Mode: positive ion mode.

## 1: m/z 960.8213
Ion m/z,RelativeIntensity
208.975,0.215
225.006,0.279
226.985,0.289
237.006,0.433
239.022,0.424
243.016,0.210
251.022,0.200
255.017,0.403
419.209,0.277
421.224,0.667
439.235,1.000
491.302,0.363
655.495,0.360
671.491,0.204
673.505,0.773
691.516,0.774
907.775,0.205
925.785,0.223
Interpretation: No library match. Formula: undetermined. Precursor loses H2O + NH3 to 925.785. Elutes at 27.1 min.

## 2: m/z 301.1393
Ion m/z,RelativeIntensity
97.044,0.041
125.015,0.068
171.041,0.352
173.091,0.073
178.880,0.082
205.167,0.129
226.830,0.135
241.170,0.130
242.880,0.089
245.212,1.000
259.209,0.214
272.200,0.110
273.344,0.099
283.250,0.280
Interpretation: Composition C16H22NaO4+; not identified further. This ion alone may not settle the call. Elutes at 27.2 min.

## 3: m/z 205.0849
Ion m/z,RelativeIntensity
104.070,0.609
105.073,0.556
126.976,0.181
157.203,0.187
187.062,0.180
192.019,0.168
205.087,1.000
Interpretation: Ion formula probably C12H13O3+. A better scan would help confirm this. Elutes at 27.2 min.

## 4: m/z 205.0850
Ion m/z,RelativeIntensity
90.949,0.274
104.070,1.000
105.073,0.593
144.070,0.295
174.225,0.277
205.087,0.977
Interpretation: Ion formula probably C12H13O3+. A better scan would help confirm this. Elutes at 28.0 min.

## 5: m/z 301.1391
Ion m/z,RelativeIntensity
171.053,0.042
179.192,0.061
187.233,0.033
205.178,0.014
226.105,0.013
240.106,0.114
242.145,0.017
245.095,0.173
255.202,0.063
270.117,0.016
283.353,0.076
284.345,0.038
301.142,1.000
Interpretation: Ion formula probably C16H22NaO4+. A better scan would help confirm this. Elutes at 28.2 min.

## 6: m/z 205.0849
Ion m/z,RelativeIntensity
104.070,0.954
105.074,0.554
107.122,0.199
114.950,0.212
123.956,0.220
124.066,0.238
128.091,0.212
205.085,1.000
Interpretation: Ion formula probably C12H13O3+. A better scan would help confirm this. Elutes at 28.8 min.

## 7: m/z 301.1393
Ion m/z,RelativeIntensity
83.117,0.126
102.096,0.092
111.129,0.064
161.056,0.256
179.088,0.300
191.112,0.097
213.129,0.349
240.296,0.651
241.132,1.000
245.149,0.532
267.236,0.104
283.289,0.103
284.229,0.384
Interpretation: Ion formula probably C16H22NaO4+. A better scan would help confirm this. Elutes at 28.9 min.

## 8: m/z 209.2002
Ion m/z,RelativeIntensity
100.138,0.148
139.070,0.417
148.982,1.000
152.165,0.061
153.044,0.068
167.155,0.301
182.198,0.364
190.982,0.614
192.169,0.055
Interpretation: Ion formula probably C13H25N2+. A better scan would help confirm this. Some main peaks are unassigned, so the spectrum may be mixed. Elutes at 29.4 min.

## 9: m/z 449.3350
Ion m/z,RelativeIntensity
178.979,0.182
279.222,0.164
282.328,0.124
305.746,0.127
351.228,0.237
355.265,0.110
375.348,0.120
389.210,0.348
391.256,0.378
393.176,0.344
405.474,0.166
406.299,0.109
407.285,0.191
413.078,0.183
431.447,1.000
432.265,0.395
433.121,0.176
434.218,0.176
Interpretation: Ion formula probably C26H45N2O4+. A better scan would help confirm this. Some main peaks are unassigned, so the spectrum may be mixed. Elutes at 29.5 min.

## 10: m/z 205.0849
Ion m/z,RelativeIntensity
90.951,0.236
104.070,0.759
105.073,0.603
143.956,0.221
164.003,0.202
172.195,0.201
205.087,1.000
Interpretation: Ion formula probably C12H13O3+. A better scan would help confirm this. Elutes at 29.6 min.

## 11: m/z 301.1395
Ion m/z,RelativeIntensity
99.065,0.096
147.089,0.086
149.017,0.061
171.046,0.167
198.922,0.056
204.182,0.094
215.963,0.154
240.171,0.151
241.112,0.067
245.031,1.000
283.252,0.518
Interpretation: Ion formula probably C16H22NaO4+. A better scan would help confirm this. Elutes at 30.0 min.

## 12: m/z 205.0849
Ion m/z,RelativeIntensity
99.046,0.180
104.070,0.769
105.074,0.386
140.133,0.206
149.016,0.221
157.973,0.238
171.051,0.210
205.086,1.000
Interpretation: Ion formula probably C12H13O3+. A better scan would help confirm this. Elutes at 30.1 min.

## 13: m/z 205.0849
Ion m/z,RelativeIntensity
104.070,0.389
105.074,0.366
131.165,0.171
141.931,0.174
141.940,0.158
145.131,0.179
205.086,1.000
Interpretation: Ion formula probably C12H13O3+. A better scan would help confirm this. Elutes at 30.6 min.

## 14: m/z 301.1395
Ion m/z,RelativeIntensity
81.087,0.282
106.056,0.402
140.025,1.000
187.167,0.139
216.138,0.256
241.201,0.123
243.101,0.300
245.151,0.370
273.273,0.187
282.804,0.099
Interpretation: Ion formula probably C16H22NaO4+. A better scan would help confirm this. Elutes at 31.0 min.

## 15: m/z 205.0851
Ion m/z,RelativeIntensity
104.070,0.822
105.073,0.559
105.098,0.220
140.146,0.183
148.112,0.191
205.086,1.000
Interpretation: Ion formula probably C12H13O3+. A better scan would help confirm this. Elutes at 31.2 min.

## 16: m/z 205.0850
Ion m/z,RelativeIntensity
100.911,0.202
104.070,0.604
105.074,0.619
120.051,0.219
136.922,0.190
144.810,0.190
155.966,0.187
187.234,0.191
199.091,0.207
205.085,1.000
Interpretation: Ion formula probably C12H13O3+. A better scan would help confirm this. Elutes at 31.7 min.

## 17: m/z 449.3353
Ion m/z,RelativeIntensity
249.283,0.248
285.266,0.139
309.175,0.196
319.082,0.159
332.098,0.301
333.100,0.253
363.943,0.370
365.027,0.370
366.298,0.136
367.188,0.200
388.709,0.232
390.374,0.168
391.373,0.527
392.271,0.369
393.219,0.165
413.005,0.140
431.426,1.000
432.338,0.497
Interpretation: Ion formula probably C26H45N2O4+. A better scan would help confirm this. Some main peaks are unassigned, so the spectrum may be mixed. Elutes at 31.8 min.

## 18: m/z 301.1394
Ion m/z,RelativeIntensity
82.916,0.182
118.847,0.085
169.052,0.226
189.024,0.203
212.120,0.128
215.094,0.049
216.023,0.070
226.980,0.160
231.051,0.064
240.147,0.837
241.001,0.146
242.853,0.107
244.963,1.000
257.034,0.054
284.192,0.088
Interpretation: Ion formula probably C16H22NaO4+. A better scan would help confirm this. Elutes at 31.8 min.

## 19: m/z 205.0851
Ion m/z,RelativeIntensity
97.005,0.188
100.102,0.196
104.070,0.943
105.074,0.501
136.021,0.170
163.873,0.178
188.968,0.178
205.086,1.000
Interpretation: Ion formula probably C12H13O3+. A better scan would help confirm this. Elutes at 32.4 min.

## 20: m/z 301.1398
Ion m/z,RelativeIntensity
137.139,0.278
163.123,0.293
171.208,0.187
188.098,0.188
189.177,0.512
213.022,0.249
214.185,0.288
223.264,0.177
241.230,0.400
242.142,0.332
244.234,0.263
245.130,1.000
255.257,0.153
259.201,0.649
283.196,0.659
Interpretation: Ion formula probably C16H22NaO4+. A better scan would help confirm this. Elutes at 32.5 min.

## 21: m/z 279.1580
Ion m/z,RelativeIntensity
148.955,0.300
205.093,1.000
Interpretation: Composition C16H23O4+; not identified further. A better scan would help confirm this. Some main peaks are unassigned, so the spectrum may be mixed. Elutes at 32.5 min.

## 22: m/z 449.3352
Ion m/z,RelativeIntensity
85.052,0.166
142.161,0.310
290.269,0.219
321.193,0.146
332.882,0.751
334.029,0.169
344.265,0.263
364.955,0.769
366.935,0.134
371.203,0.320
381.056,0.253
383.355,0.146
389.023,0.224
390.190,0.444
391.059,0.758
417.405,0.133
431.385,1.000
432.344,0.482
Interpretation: Ion formula probably C26H45N2O4+. A better scan would help confirm this. Some main peaks are unassigned, so the spectrum may be mixed. Elutes at 32.6 min.

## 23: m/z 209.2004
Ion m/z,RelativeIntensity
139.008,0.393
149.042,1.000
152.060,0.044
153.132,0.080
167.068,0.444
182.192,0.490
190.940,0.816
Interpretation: Likely siloxane background ion. Estimated probability 0.95. Elutes at 32.7 min.

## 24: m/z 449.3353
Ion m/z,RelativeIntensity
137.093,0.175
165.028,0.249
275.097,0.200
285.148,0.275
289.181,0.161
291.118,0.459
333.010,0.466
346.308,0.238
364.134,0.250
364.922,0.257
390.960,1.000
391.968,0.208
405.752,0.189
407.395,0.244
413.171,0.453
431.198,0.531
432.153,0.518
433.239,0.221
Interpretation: Ion formula probably C26H45N2O4+. A better scan would help confirm this. Some main peaks are unassigned, so the spectrum may be mixed. Elutes at 33.1 min.

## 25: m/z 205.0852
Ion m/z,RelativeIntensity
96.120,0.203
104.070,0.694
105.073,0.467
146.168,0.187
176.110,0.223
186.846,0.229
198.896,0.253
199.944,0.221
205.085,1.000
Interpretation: Ion formula probably C12H13O3+. A better scan would help confirm this. Elutes at 33.2 min.

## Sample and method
Acquired on: LTQ Velos ETD
Sample: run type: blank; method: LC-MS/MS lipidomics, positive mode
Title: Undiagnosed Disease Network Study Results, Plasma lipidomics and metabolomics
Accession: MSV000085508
